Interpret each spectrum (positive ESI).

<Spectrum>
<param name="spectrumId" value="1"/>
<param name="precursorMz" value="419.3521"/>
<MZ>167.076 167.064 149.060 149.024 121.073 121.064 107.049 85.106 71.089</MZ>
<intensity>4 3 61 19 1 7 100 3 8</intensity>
<assignment>"" "" "C9H9O2+" "" "" "C8H9O+" "C7H7O+" "" ""</assignment>
</Spectrum>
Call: Ion C27H47O3+, likely [M+H]+ of C27H46O3; structure open. (p = 0.97). It comes off at 1693 s.
Possible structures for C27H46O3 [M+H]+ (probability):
  octadecyl 3-(4-hydroxyphenyl)propanoate, CCCCCCCCCCCCCCCCCCOC(=O)CCc1ccc(O)cc1 0.29
  not listed 0.71

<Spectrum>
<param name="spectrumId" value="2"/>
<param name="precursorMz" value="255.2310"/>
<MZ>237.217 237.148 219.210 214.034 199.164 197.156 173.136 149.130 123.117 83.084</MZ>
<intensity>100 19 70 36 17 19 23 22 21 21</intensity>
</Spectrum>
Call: Precursor loses 2 H2O to 219.210. Fragments with one fitting formula: 83.084 C6H11+. It comes off at 1391 s.

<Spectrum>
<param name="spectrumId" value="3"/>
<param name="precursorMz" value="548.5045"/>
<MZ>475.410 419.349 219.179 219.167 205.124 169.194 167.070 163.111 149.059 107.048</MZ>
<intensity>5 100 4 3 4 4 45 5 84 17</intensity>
<assignment>"C31H55O3+ (C4H11N lost)" "C27H47O3+ (C8H19N lost)" "" "" "C13H17O2+" "" "C9H11O3+" "C11H15O+" "C9H9O2+" "C7H7O+"</assignment>
</Spectrum>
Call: [M+NH4]+ of C35H62O3; probably Irganox 1076, CCCCCCCCCCCCCCCCCCOC(=O)CCc1cc(C(C)(C)C)c(O)c(C(C)(C)C)c1 or a near isomer. (p = 0.72). It comes off at 1755 s.
Possible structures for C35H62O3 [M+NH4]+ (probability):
  Irganox 1076, CCCCCCCCCCCCCCCCCCOC(=O)CCc1cc(C(C)(C)C)c(O)c(C(C)(C)C)c1 0.72
  octadecyl 3-(2,3-ditert-butyl-4-hydroxyphenyl)propanoate, CCCCCCCCCCCCCCCCCCOC(=O)CCc1ccc(O)c(C(C)(C)C)c1C(C)(C)C 0.05
  not listed 0.23

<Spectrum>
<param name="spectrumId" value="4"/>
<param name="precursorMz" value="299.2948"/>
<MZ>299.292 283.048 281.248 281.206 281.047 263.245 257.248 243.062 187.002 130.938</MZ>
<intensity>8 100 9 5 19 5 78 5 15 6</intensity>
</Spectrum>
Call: Ion formula C19H39O2+; adduct and structure open. Much of the strong signal is not assigned to this ion. It comes off at 1613 s.

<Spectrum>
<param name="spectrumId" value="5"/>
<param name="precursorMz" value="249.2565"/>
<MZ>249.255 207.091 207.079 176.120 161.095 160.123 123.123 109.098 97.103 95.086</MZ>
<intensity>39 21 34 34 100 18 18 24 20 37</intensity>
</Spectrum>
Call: Ion formula C18H33+; adduct and structure open. This ion alone may not settle the call. It comes off at 1510 s.

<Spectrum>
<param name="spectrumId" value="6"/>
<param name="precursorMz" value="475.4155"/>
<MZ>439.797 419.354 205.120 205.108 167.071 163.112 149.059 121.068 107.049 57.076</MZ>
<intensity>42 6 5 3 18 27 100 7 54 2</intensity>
<assignment>"" "C27H47O3+ (C4H8 lost)" "C13H17O2+" "" "C9H11O3+" "C11H15O+" "C9H9O2+" "" "C7H7O+" ""</assignment>
</Spectrum>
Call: Tentatively octadecyl 3-(3-tert-butyl-4-hydroxyphenyl)propanoate, CCCCCCCCCCCCCCCCCCOC(=O)CCc1ccc(O)c(C(C)(C)C)c1 or a related isomer (C31H54O3, [M+H]+). (p = 0.52). It comes off at 1694 s.
Possible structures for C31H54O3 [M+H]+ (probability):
  octadecyl 3-(3-tert-butyl-4-hydroxyphenyl)propanoate, CCCCCCCCCCCCCCCCCCOC(=O)CCc1ccc(O)c(C(C)(C)C)c1 0.42
  tetradecyl 3-(3,5-ditert-butyl-4-hydroxyphenyl)propanoate, CCCCCCCCCCCCCCOC(=O)CCc1cc(C(C)(C)C)c(O)c(C(C)(C)C)c1 0.04
  not listed 0.54

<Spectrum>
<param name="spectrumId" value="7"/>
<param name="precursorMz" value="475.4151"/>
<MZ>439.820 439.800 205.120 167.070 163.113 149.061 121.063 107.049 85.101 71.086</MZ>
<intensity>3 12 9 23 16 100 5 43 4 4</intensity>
<assignment>"" "" "C13H17O2+" "C9H11O3+" "C11H15O+" "C9H9O2+" "C8H9O+" "C7H7O+" "" ""</assignment>
</Spectrum>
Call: Tentatively octadecyl 3-(3-tert-butyl-4-hydroxyphenyl)propanoate, CCCCCCCCCCCCCCCCCCOC(=O)CCc1ccc(O)c(C(C)(C)C)c1 or a related isomer (C31H54O3, [M+H]+). (p = 0.52). It comes off at 1755 s.
Possible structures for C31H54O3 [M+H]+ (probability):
  octadecyl 3-(3-tert-butyl-4-hydroxyphenyl)propanoate, CCCCCCCCCCCCCCCCCCOC(=O)CCc1ccc(O)c(C(C)(C)C)c1 0.41
  tetradecyl 3-(3,5-ditert-butyl-4-hydroxyphenyl)propanoate, CCCCCCCCCCCCCCOC(=O)CCc1cc(C(C)(C)C)c(O)c(C(C)(C)C)c1 0.04
  not listed 0.55

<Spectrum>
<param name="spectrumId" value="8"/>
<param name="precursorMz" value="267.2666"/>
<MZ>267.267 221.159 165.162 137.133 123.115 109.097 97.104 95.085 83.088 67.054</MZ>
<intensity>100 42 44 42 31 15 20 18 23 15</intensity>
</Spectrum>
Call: Ion formula C18H35O+; adduct and structure open. It comes off at 1507 s.

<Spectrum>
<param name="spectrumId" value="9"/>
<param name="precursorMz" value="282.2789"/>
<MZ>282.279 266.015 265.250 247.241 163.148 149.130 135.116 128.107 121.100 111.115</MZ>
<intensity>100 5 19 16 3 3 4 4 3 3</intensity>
<assignment>"C18H36NO+ (precursor)" "" "C18H33O+ (NH3 lost)" "C18H31+ (H2O + NH3 lost)" "" "" "C10H15+ (C8H21NO lost)" "C7H14NO+ (C11H22 lost)" "C9H13+ (C9H23NO lost)" ""</assignment>
</Spectrum>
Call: Probably FA 18:1 amide, C18H35NO, as [M+H]+. (p = 0.75). It comes off at 1394 s.

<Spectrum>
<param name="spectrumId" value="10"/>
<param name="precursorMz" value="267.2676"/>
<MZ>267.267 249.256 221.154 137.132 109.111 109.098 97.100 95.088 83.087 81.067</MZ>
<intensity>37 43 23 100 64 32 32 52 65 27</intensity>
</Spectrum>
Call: Precursor loses H2O to 249.256. Fragments with one fitting formula: 97.100 C7H13+, 95.088 C7H11+, 83.087 C6H11+. It comes off at 1511 s.

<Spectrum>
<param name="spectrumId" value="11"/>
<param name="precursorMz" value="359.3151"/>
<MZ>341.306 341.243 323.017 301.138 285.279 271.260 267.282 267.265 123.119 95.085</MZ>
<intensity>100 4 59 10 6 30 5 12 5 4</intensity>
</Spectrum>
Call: Tentatively the lipid MG 18:0 (C21H42O4, [M+H]+). Much of the strong signal is not assigned to this ion. It comes off at 1459 s.

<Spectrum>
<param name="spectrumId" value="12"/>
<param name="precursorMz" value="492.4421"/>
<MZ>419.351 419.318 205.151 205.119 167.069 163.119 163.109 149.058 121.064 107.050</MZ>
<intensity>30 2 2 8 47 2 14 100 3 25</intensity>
<assignment>"C27H47O3+ (C4H11N lost)" "" "" "" "C9H11O3+" "" "" "C9H9O2+" "" "C7H7O+"</assignment>
</Spectrum>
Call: Tentatively octadecyl 3-(3-tert-butyl-4-hydroxyphenyl)propanoate, CCCCCCCCCCCCCCCCCCOC(=O)CCc1ccc(O)c(C(C)(C)C)c1 or a related isomer (C31H54O3, [M+NH4]+). (p = 0.69). It comes off at 1694 s.
Possible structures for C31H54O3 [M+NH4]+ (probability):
  octadecyl 3-(3-tert-butyl-4-hydroxyphenyl)propanoate, CCCCCCCCCCCCCCCCCCOC(=O)CCc1ccc(O)c(C(C)(C)C)c1 0.69
  tetradecyl 3-(3,5-ditert-butyl-4-hydroxyphenyl)propanoate, CCCCCCCCCCCCCCOC(=O)CCc1cc(C(C)(C)C)c(O)c(C(C)(C)C)c1 0.04
  not listed 0.27

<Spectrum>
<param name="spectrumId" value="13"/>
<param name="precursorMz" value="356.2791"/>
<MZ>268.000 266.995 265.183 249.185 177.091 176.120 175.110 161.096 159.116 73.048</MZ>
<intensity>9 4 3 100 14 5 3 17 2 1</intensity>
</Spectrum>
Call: Best ion formula, uncertain: C20H38NO4+. This scan alone may not settle the call. Much of the strong signal is not assigned to this ion. It comes off at 1500 s.

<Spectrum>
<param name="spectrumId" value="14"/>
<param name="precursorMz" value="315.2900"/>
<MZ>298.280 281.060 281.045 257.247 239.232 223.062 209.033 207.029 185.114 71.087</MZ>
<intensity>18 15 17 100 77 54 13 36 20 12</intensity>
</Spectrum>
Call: Ion C19H39O3+, likely [M+H]+ of C19H38O3; structure open. Much of the strong signal is not assigned to this ion. It comes off at 1443 s.

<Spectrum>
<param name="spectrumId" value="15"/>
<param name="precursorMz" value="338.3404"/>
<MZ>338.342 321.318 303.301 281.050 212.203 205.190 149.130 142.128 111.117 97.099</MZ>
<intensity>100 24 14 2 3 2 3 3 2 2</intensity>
<assignment>"C22H44NO+ (precursor)" "C22H41O+ (NH3 lost)" "" "" "C13H26NO+ (C9H18 lost)" "" "" "" "C8H15+" ""</assignment>
</Spectrum>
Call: Tentatively the lipid FA 22:1 amide (C22H43NO, [M+H]+). (p = 0.58). It comes off at 1529 s.

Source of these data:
Acquired on: TripleTOF 5600
Method: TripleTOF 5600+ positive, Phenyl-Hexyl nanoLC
Run type: blank
Title: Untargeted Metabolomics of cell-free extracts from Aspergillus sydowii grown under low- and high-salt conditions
